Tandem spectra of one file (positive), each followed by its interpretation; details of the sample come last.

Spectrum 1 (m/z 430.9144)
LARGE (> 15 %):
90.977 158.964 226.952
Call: Likely salt cluster ion: C6H6O12Na7+. Confidence 0.84. Retention time: 455 s.

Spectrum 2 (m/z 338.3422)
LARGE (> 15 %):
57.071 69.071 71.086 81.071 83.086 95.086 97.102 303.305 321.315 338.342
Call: C22H44NO+; most likely C22H43NO as [M+H]+. No structure assigned. Class: Fatty Acyls. Confidence 0.95. Retention time: 456 s.
Annotated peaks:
- 57.071 = C4H9+
- 69.071 = C5H9+
- 71.086 = C5H11+
- 81.071 = C6H9+
- 83.086 = C6H11+
- 95.086 = C7H11+
- 97.102 = C7H13+
- 303.305 = C22H39+
- 321.315 = C22H41O+
- 338.342 = precursor

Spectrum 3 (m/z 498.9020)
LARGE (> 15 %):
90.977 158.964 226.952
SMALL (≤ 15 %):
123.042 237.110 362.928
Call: Likely salt cluster ion: C7H3O10F6Na6+. Confidence 0.96. Retention time: 459 s.

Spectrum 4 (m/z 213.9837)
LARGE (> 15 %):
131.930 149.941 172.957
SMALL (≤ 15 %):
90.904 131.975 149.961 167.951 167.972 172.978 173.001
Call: Likely inorganic or metal-containing ion. Confidence 0.80. Retention time: 477 s.

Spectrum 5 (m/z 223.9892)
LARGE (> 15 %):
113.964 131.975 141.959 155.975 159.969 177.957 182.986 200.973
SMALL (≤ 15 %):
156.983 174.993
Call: Likely inorganic or metal-containing ion. Confidence 0.80. Retention time: 481 s.

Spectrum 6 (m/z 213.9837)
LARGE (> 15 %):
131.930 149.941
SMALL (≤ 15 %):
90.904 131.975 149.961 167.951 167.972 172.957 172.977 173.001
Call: Likely inorganic or metal-containing ion. Confidence 0.80. Retention time: 485 s.

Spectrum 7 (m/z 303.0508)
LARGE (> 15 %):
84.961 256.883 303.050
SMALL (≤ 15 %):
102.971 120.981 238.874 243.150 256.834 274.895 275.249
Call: Likely inorganic or metal-containing ion. Confidence 0.80. Retention time: 487 s.

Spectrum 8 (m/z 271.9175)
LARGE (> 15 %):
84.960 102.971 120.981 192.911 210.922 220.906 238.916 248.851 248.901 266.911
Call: Likely inorganic or metal-containing ion. Confidence 0.80. Retention time: 488 s.

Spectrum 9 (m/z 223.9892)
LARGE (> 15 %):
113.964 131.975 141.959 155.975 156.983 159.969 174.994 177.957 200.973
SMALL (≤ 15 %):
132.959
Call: Likely inorganic or metal-containing ion. Confidence 0.80. Retention time: 491 s.

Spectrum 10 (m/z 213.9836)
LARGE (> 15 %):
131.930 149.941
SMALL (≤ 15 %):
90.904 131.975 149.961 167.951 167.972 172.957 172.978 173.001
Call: Likely inorganic or metal-containing ion. Confidence 0.80. Retention time: 495 s.

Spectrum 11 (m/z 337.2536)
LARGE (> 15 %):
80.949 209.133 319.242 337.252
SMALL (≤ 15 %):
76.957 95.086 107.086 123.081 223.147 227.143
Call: Best ion formula, uncertain: C24H33O+. A better scan would help confirm this. Confidence 0.74. Retention time: 502 s.
Annotated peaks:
- 95.086 = C7H11+
- 107.086 = C8H11+
- 123.081 = C8H11O+
- 209.133 = C16H17+
- 227.143 = C16H19O+
- 319.242 = C24H31+
- 337.252 = precursor

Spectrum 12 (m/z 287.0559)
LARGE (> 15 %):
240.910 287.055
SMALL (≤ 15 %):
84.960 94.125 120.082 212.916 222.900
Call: Likely inorganic or metal-containing ion. Confidence 0.80. Retention time: 526 s.

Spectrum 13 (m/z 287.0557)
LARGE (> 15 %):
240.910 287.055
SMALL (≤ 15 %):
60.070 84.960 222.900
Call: Likely inorganic or metal-containing ion. Confidence 0.80. Retention time: 545 s.

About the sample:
Source: Mus musculus
Acquired on: Q Exactive
Preparation in this study: Fecal extracts and synthetic bile acid standards analysed by LC-MS/MS on a Q Exactive; some samples spiked with standards at 0.3 uM.
Material: feces
Treatment: spike-in Phe-DCA
Dose: 0.3 uM
Genotype: ApoE knockout
Data set: ApoE KO additional experiments with bile acids
Tags: Fecal, Mice, Bile acids
MassIVE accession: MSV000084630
